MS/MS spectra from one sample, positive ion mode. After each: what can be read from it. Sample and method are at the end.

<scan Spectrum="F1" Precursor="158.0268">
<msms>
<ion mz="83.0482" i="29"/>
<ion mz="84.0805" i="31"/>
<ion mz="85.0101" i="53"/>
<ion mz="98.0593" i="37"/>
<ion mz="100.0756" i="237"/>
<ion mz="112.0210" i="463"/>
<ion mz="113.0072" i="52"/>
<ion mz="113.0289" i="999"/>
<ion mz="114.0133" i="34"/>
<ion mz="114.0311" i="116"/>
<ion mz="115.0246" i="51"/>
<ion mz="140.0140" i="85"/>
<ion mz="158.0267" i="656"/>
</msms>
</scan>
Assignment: [M+H]+ of C6H7NO2S, probably Cc1ncsc1CC(=O)O. Confidence 0.73. RT = 36 s.
Peaks:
158.0267 = C6H8NO2S+ precursor
112.0210 = C5H6NS+ (CH2O2 lost)
85.0101 = C4H5S+ (C2H3NO2 lost)
Candidates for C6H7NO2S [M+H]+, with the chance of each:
Cc1ncsc1CC(=O)O (73%)
other (27%)

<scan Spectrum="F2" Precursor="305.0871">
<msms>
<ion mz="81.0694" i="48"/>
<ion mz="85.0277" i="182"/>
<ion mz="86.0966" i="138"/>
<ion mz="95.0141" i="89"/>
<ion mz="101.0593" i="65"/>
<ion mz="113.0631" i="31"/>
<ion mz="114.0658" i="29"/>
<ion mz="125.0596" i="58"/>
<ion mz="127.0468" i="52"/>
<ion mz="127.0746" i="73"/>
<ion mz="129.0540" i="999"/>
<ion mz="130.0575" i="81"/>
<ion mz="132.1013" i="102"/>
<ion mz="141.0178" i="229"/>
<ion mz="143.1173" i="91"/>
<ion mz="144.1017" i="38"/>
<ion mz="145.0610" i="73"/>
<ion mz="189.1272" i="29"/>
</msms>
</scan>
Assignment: Formula candidates: C9H19N2NaO6P+, score 0.16. Precursor loses C6H8O6 to 129.0540. By mass alone: 125.0596 C7H9O2+, 86.0966 C5H12N+, 85.0277 C4H5O2+. RT = 41 s

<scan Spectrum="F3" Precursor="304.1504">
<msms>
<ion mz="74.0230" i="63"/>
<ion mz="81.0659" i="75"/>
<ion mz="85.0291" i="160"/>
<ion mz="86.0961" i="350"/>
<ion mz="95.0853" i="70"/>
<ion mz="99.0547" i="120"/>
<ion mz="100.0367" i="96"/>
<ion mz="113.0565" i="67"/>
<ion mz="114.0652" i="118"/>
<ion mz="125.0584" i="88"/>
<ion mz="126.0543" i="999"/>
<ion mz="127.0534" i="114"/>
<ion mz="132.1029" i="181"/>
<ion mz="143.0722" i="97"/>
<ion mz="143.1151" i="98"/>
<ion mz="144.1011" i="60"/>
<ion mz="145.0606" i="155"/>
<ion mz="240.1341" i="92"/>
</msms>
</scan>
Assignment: Best ion formula, uncertain: C12H22N3O6+. The call may need more than this one scan. Confidence 0.66. RT = 44 s.
Peaks:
240.1341 = C11H18N3O3+ (CH2O2 + H2O lost)
145.0606 = C5H9N2O3+
144.1011 = C7H14NO2+
127.0534 = C10H7+
126.0543 = C6H8NO2+
114.0652 = C4H8N3O+
99.0547 = C4H7N2O+
95.0853 = C7H11+
86.0961 = C5H12N+
85.0291 = C4H5O2+
74.0230 = C2H4NO2+

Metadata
Source: Homo sapiens
Acquired on: maXis
Study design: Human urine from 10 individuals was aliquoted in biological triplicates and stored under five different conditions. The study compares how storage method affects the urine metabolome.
Run details: material: urine; treatment: shipping simulation
Project: Urine Storage Study 5.16.22
Tags: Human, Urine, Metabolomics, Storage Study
